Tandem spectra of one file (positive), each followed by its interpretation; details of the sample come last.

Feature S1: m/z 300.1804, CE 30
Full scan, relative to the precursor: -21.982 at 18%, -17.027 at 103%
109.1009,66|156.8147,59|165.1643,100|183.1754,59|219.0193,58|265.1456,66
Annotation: Best ion formula, uncertain: C15H26NO5+. RT 2.1 min.

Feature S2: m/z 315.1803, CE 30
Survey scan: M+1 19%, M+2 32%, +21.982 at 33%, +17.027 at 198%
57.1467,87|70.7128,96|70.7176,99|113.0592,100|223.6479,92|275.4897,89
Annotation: Best ion formula, uncertain: C16H27O6+. This ion alone may not settle the call. Some main peaks are unassigned, so the spectrum may be mixed. RT 2.1 min.

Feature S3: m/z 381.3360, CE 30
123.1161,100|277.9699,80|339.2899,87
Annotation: The ion is C24H45O3+. This scan alone may not settle the call. The spectrum may be mixed. RT 2.1 min.

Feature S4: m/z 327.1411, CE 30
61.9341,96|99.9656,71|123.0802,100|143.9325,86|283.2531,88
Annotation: Best ion formula, uncertain: C14H24NaO7+. This ion alone may not settle the call. Some main peaks are unassigned, so the spectrum may be mixed. The spectrum may be mixed. RT 2.1 min.

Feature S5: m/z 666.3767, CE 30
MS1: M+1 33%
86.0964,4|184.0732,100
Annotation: Tentative formulas, best first: C35H57NO9P+ (63% of fragment height). If C35H57NO9P+: fragments: 184.0732 C5H15NO4P+, 86.0964 C5H12N+. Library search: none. RT 2.1 min.

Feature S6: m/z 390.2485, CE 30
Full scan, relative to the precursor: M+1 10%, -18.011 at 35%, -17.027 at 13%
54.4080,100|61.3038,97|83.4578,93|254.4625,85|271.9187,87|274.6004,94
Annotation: Best ion formula, uncertain: C19H36NO7+. This scan alone may not settle the call. Some main peaks are unassigned, so the spectrum may be mixed. RT 2.1 min.

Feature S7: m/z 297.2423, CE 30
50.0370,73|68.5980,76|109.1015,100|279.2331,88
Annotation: Ion C18H33O3+, likely [M+H]+ of C18H32O3; structure open. The spectrum may be mixed. RT 2.1 min.

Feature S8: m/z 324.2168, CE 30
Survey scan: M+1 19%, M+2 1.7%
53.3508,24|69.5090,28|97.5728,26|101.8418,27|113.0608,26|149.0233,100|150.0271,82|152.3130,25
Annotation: The ion is C18H30NO4+. This scan alone may not settle the call. Some main peaks are unassigned, so the spectrum may be mixed. RT 2.1 min.

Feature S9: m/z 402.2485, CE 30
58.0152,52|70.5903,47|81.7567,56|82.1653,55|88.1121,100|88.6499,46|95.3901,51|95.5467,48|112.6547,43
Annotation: Best ion formula, uncertain: C20H36NO7+. This ion alone may not settle the call. Some main peaks are unassigned, so the spectrum may be mixed. The spectrum may be mixed. RT 2.1 min.

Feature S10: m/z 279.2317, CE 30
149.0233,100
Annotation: The ion is C18H31O2+. This ion alone may not settle the call. Some main peaks are unassigned, so the spectrum may be mixed. The spectrum may be mixed. RT 2.1 min.

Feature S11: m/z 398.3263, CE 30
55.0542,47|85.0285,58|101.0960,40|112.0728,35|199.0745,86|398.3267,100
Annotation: Best ion formula, uncertain: C23H44NO4+. Estimated probability 0.87. The spectrum may be mixed. RT 2.1 min.
Assigned peaks: 55.0542: C4H7+; 85.0285: C4H5O2+; 101.0960: C6H13O+; 398.3267: precursor

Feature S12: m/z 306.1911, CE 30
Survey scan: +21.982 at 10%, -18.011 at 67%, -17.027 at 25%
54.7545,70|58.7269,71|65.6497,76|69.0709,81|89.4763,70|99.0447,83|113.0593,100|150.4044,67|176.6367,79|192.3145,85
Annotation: Best ion formula, uncertain: C14H28NO6+. Some main peaks are unassigned, so the spectrum may be mixed. RT 2.1 min.

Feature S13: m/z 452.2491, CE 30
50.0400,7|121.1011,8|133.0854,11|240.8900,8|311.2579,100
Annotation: Tentative formulas, best first: C20H38NO10+ (75% of fragment height). If right, neutral C20H34O10, [M+NH4]+. If C20H38NO10+: assigned ions: 311.2579 C19H35O3+, 133.0854 C6H13O3+, 121.1011 C9H13+. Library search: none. The spectrum may be mixed. RT 2.1 min.

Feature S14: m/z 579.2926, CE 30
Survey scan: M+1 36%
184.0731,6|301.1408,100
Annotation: Best ion formula, uncertain: C32H44NaO8+. Estimated probability 0.86. RT 2.1 min.
Assigned peaks: 301.1408: C16H22NaO4+

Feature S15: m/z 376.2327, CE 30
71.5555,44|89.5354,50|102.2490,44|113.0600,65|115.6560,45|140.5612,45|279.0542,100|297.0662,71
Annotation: Best ion formula, uncertain: C18H34NO7+. This scan alone may not settle the call. Some main peaks are unassigned, so the spectrum may be mixed. The spectrum may be mixed. RT 2.1 min.

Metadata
Sample origin: Caenorhabditis elegans
Mass spectrometer: Thermo Orbitrap ID-X Tribrid
Run details: method: positive mode lipidomics, C18; genotype: osm-8(dr170) mutant; medium: NGM plates with OP50, 51 mM NaCl; material: whole worms (day 1 adults); time: day 1 adult; sample source: C.Elegans tissue
Project: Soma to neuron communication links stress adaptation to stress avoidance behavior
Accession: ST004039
